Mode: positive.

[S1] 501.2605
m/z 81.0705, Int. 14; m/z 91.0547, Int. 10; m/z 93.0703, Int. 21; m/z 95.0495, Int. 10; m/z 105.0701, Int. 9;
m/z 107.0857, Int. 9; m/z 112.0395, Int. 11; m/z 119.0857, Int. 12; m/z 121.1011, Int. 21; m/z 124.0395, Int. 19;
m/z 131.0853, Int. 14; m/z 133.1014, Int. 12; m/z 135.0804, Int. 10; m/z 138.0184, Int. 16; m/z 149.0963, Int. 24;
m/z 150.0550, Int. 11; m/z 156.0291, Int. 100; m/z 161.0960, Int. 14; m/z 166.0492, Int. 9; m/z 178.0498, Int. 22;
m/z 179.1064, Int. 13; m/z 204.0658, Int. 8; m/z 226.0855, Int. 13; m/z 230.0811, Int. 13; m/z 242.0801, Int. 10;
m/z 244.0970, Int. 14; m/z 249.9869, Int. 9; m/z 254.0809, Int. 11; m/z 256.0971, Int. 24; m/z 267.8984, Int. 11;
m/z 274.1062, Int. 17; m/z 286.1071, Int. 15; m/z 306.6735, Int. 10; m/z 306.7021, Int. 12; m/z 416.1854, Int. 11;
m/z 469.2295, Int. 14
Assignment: By mass alone: 156.0291 C6H6NO4+, 149.0963 C10H13O+, 135.0804 C9H11O+, 133.1014 C10H13+, 131.0853 C10H11+, 124.0395 C6H6NO2+, 121.1011 C9H13+, 119.0857 C9H11+, 112.0395 C5H6NO2+, 107.0857 C8H11+, 105.0701 C8H9+, 95.0495 C6H7O+, 93.0703 C7H9+, 91.0547 C7H7+. No confident formula. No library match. tR 3.5 min.

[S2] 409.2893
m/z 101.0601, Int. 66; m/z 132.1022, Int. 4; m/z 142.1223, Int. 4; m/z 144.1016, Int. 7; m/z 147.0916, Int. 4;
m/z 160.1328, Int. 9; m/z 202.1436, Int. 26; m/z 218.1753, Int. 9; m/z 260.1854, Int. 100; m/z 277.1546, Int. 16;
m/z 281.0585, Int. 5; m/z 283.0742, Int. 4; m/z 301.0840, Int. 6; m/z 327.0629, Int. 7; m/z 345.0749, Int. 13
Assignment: By mass alone: 160.1328 C8H18NO2+, 144.1016 C7H14NO2+, 101.0601 C5H9O2+. No confident formula. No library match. tR 2.7 min.

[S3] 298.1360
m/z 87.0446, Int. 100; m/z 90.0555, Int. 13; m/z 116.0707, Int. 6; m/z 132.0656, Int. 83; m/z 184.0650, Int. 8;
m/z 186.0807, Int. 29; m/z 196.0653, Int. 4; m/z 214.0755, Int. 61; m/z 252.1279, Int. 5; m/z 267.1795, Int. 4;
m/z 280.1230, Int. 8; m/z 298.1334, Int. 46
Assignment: By mass alone: 132.0656 C5H10NO3+, 116.0707 C5H10NO2+, 90.0555 C3H8NO2+, 87.0446 C4H7O2+. No confident formula. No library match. tR 3.0 min.

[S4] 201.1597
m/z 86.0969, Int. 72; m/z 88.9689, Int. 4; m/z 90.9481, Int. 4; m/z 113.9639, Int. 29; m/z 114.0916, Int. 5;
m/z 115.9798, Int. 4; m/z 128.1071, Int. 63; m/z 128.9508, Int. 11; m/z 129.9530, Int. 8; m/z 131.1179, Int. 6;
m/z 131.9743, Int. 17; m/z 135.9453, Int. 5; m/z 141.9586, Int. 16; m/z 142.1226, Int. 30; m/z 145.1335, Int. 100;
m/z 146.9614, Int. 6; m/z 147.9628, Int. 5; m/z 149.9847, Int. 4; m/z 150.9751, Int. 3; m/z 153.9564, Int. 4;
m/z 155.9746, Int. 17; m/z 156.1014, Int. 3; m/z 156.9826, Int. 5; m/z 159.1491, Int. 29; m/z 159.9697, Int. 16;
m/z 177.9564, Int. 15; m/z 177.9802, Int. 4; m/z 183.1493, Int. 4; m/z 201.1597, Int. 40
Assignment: [M+H]+ of C10H20N2O2; a weak lead is CCC(=O)NCCCCCNC(C)=O or something close to it. This structure is predicted, not taken from a compound database. tR 2.6 min.
Fragment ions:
86.0969: C5H12N+
114.0916: C6H12NO+ (loss of C4H9NO)
128.1071: C7H14NO+ (loss of C3H7NO)
131.1179: C6H15N2O+ (loss of C4H6O)
142.1226: C8H16NO+ (loss of C2H5NO)
145.1335: C7H17N2O+ (loss of C3H4O)
159.1491: C8H19N2O+ (loss of C2H2O)
183.1493: C10H19N2O+ (loss of H2O)
201.1597: precursor
Candidates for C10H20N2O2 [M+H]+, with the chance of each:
CCC(=O)NCCCCCNC(C)=O (in silico) (89%)
other (11%)

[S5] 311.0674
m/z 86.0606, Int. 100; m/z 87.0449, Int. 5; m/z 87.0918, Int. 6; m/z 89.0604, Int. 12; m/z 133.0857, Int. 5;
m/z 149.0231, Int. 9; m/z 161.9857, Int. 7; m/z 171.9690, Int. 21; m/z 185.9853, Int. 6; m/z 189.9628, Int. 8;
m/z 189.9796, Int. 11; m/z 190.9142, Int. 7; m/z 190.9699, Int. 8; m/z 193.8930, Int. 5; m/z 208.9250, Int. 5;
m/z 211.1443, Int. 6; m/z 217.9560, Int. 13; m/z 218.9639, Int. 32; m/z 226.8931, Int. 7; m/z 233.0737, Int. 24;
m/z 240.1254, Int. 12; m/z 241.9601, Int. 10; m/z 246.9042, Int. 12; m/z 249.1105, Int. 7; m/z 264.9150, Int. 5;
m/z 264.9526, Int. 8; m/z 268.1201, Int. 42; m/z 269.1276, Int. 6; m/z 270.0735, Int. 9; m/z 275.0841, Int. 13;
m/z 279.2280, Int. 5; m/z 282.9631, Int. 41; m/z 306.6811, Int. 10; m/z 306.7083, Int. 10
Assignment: By mass alone: 87.0918 C4H11N2+. No confident formula. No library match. tR 3.4 min.

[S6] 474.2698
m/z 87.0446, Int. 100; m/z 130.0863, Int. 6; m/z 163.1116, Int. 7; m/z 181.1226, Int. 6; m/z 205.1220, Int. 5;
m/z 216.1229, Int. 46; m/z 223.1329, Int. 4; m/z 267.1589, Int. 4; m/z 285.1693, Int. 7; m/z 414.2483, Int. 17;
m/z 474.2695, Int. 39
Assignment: Ion formula probably C23H40NO9+. tR 3.7 min.
Fragment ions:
87.0446: C4H7O2+
130.0863: C6H12NO2+
163.1116: C11H15O+
181.1226: C11H17O2+
205.1220: C13H17O2+
216.1229: C10H18NO4+
223.1329: C13H19O3+
267.1589: C15H23O4+
285.1693: C15H25O5+
414.2483: C21H36NO7+ (loss of C2H4O2)
474.2695: precursor

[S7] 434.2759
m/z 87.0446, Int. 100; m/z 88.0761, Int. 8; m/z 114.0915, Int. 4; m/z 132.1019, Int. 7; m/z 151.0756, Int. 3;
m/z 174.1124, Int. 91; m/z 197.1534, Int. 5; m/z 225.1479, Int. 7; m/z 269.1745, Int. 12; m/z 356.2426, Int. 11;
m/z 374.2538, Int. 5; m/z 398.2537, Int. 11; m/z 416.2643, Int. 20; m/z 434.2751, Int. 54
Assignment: Ion C21H40NO8+, likely [M+H]+ of C21H39NO8; structure open. tR 3.2 min.
Fragment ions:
87.0446: C4H7O2+
88.0761: C4H10NO+
132.1019: C6H14NO2+
174.1124: C8H16NO3+
197.1534: C12H21O2+
225.1479: C13H21O3+
269.1745: C15H25O4+
356.2426: C19H34NO5+ (loss of C2H6O3)
374.2538: C19H36NO6+ (loss of C2H4O2)
398.2537: C21H36NO6+ (loss of 2 H2O)
416.2643: C21H38NO7+ (loss of H2O)
434.2751: precursor

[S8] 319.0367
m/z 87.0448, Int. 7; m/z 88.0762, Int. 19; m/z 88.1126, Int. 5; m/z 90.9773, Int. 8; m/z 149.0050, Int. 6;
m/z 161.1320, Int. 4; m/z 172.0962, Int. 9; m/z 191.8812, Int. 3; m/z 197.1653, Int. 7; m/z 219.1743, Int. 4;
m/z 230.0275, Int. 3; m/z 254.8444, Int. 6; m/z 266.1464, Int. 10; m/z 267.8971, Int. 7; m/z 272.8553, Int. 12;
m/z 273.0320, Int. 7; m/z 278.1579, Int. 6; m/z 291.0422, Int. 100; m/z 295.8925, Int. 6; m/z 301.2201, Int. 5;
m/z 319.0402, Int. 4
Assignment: Losses from the precursor: CO to 291.0422. By mass alone: 88.0762 C4H10NO+. No confident formula. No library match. tR 3.3 min.

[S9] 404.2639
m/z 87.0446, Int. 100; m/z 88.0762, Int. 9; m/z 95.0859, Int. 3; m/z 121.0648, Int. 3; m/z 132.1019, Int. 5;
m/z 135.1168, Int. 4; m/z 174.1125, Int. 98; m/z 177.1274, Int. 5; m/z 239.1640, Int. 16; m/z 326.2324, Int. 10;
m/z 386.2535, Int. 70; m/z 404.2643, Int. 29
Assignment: Ion formula probably C20H38NO7+. tR 3.6 min.
Fragment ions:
87.0446: C4H7O2+
88.0762: C4H10NO+
132.1019: C6H14NO2+
174.1125: C8H16NO3+
177.1274: C12H17O+
239.1640: C14H23O3+
326.2324: C18H32NO4+ (loss of C2H6O3)
386.2535: C20H36NO6+ (loss of H2O)
404.2643: precursor

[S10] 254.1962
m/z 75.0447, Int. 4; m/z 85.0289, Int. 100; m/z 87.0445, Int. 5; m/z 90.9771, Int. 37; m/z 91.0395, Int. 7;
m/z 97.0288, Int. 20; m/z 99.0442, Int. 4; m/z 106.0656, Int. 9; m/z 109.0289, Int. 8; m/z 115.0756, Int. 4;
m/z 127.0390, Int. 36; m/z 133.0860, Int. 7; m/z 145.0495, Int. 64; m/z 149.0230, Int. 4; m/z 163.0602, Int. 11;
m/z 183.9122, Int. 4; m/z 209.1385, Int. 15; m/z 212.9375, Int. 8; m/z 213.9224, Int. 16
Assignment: Ion formula probably C11H28NO5+. The call may need more than this one scan. tR 2.3 min.

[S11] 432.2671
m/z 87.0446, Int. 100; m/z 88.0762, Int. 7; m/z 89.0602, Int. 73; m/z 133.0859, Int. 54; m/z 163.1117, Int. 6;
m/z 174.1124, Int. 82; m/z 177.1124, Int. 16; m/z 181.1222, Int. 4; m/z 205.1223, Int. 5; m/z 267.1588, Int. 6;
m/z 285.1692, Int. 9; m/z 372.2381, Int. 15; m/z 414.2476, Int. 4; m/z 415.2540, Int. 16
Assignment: By mass alone: 174.1124 C8H16NO3+, 163.1117 C11H15O+, 133.0859 C6H13O3+, 89.0602 C4H9O2+, 88.0762 C4H10NO+, 87.0446 C4H7O2+. Commonly read as 133.0859 (polyethylene glycol unit), 89.0602 (polyethylene glycol unit), though other structures fit. No confident formula. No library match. tR 3.3 min.

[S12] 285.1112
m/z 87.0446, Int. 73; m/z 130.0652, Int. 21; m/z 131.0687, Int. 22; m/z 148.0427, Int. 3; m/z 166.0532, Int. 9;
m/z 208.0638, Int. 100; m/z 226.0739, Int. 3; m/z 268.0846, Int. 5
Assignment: Tentative formulas, best first: C12H18ClN4O2+ (86% of fragment height); C9H21N2O6S+ (86% of fragment height). If right, neutral C12H17ClN4O2, [M+H]+. Under C12H18ClN4O2+: main product ions: 268.0846 C12H15ClN3O2+, 208.0638 C10H11ClN3+, 130.0652 C9H8N+, 87.0446 C4H7O2+. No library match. tR 3.8 min.

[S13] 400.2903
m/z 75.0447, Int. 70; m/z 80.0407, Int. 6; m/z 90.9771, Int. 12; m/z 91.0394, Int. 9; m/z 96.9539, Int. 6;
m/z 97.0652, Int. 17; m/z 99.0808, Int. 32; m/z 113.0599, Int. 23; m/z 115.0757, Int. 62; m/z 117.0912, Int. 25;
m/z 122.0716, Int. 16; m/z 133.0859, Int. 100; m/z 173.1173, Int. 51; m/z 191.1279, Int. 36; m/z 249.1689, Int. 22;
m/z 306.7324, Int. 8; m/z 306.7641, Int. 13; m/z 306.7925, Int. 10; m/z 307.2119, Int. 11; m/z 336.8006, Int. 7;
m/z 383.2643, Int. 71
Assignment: Ion C18H42NO8+, likely [M+NH4]+ of C18H38O8; structure open. tR 2.1 min.
Fragment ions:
75.0447: C3H7O2+
91.0394: C3H7O3+
97.0652: C6H9O+
99.0808: C6H11O+
113.0599: C6H9O2+
115.0757: C6H11O2+
117.0912: C6H13O2+
122.0716: C8H10O+•
133.0859: C6H13O3+
173.1173: C9H17O3+
191.1279: C9H19O4+
307.2119: C15H31O6+ (loss of C3H11NO2)
383.2643: C18H39O8+ (loss of NH3)

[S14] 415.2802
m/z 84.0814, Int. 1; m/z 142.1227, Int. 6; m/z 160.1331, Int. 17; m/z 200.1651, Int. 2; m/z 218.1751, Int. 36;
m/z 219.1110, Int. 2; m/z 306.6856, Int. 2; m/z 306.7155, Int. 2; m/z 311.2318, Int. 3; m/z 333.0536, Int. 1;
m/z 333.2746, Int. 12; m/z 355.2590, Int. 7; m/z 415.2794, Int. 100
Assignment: Losses from the precursor: C2H4O2 to 355.2590. Tentative formulas, best first: C21H39N2O6+ (66% of fragment height). If right, neutral C21H38N2O6, [M+H]+. Under C21H39N2O6+: assigned ions: 355.2590 C19H35N2O4+, 333.2746 C17H37N2O4+, 218.1751 C11H24NO3+, 200.1651 C11H22NO2+, 160.1331 C8H18NO2+, 142.1227 C8H16NO+. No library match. tR 2.8 min.

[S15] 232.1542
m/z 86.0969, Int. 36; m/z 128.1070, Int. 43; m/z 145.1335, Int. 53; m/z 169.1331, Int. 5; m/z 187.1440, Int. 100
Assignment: Losses from the precursor: C6H10O4 to 86.0969. By mass alone: 128.1070 C7H14NO+, 86.0969 C5H12N+. Commonly read as 86.0969 (leucine or isoleucine immonium), though other structures fit. No confident formula. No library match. tR 2.0 min.

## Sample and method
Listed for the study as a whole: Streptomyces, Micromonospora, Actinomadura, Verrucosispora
MS platform: Q Exactive
Study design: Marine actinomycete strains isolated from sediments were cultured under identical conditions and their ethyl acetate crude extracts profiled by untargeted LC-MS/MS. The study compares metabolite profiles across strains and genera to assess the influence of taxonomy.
Sample metadata: material: bacterial culture crude extract; time: 7 days; medium: medium A1; strain: PTE-001; extract: ethyl acetate; method: Q Exactive, C18, positive mode
Project: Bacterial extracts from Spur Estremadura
